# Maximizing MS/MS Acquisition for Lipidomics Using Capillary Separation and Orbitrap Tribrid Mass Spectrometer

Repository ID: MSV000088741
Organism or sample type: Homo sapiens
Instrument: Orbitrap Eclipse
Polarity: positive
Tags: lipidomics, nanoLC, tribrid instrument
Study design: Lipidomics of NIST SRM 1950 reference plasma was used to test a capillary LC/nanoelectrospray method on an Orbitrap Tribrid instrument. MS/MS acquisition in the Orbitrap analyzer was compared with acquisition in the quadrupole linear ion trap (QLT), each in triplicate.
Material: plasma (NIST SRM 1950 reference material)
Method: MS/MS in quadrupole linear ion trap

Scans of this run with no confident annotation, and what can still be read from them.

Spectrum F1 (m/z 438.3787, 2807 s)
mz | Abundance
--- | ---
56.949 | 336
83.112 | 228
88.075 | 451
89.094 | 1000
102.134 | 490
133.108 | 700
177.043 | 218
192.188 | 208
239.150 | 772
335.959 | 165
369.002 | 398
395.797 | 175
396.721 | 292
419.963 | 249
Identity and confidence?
No formula scored well. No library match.

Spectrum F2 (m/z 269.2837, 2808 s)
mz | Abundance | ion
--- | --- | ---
54.977 | 391 | 
56.995 | 144 | 
69.066 | 76 | 
71.071 | 56 | 
81.074 | 73 | 
94.994 | 35 | 
97.050 | 54 | 
99.080 | 1000 | C6H11O+ loss of C12H26
125.095 | 33 | 
213.227 | 36 | 
What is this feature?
A weak lead: FOH 18:1, C18H36O, [M+H]+.

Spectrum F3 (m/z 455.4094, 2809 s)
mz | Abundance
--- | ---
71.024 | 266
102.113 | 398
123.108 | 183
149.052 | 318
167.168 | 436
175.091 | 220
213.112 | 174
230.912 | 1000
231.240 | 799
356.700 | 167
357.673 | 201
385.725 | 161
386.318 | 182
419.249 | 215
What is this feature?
No formula scored well. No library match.

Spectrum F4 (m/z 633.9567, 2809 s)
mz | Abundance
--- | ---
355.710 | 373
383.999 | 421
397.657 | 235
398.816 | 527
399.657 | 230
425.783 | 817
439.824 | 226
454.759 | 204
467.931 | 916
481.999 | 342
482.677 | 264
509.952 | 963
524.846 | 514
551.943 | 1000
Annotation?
Likely inorganic or metal-containing ion.

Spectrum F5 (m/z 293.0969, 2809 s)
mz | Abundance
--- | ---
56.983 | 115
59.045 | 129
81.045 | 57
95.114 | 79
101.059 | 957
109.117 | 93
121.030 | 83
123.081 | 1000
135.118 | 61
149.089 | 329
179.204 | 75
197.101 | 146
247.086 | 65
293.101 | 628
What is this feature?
No formula scored well. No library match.

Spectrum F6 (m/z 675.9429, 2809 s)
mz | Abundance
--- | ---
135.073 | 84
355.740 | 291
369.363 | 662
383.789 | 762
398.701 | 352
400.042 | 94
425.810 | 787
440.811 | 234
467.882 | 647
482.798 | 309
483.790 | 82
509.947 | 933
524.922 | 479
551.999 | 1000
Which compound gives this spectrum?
Likely inorganic or metal-containing ion.

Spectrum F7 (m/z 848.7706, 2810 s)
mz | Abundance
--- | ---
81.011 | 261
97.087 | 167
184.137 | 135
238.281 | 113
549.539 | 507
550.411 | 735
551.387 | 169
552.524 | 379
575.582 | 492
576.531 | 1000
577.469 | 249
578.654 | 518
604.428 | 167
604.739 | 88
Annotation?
Best ion formula, uncertain: C53H102NO6+.

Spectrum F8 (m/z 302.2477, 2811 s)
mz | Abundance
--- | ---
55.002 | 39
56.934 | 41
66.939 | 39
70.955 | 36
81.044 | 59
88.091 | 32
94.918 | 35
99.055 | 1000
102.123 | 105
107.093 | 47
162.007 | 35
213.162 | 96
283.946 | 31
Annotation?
Best ion formula, uncertain: C20H32NO+. Some main peaks are unassigned, so the spectrum may be mixed.

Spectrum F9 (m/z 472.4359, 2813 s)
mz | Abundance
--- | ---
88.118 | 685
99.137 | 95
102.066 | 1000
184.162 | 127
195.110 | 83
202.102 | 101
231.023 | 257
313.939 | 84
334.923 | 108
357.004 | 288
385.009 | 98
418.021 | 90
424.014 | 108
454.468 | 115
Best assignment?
Best ion formula, uncertain: C28H58NO4+. Some main peaks are unassigned, so the spectrum may be mixed.

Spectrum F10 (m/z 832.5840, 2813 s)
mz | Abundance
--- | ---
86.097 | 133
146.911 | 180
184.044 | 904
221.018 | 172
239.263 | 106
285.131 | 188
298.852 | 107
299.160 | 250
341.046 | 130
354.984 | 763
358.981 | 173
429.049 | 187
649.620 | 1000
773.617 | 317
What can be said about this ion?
Best ion formula, uncertain: C48H83NO8P+. This scan alone may not settle the call.

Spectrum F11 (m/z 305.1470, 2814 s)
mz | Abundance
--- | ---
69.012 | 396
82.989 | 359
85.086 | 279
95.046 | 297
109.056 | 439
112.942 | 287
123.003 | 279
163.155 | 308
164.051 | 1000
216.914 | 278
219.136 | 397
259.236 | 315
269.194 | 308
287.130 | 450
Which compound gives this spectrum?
Best ion formula, uncertain: C14H22N2NaO4+. Another ion of the same compound would help confirm this. Some main peaks are unassigned, so the spectrum may be mixed.

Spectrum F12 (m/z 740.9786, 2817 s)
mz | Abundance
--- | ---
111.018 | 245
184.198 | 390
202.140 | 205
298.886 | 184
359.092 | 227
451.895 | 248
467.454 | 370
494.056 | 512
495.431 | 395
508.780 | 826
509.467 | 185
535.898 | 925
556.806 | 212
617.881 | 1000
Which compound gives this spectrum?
No formula scored well. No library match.

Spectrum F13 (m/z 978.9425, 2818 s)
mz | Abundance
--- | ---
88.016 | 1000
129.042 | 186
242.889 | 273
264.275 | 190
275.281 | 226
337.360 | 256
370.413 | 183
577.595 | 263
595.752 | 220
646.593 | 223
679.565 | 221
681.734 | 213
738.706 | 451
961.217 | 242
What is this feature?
Best ion formula, uncertain: C62H124NO6+.

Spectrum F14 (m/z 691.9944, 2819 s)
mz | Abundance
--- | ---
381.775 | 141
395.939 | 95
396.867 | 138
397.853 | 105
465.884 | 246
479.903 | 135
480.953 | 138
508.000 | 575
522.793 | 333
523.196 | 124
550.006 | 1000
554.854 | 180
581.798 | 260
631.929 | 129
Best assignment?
Likely inorganic or metal-containing ion.

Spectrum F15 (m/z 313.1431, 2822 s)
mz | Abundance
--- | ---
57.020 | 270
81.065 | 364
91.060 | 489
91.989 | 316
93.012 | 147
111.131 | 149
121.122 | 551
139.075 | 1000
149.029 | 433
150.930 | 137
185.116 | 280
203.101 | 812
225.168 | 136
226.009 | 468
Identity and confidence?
Best ion formula, uncertain: C19H21O4+. Some main peaks are unassigned, so the spectrum may be mixed.
